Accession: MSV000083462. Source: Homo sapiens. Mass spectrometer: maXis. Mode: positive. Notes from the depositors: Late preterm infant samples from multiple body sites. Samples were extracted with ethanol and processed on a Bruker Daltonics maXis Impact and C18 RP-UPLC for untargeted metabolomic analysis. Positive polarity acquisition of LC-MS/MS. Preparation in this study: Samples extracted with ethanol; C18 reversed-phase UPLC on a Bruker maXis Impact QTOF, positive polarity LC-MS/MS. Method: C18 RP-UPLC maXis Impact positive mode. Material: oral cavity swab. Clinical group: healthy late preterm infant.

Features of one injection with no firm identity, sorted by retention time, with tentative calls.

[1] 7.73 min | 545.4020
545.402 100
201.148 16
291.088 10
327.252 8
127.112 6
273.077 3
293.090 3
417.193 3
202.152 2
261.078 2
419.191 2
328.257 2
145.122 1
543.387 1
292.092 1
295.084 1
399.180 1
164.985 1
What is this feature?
Tentative composition C28H58NaO8+. This ion alone may not settle the call. (p = 0.62)

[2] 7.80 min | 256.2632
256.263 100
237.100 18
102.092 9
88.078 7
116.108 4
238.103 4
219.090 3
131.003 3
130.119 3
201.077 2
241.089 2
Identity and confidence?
Ion formula C16H34NO+; adduct and structure open. This scan alone may not settle the call.

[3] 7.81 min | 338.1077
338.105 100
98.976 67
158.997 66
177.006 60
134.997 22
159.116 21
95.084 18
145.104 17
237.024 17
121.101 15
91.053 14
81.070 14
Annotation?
Tentative formulas, best first: C16H20NO5S+, score 0.28. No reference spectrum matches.
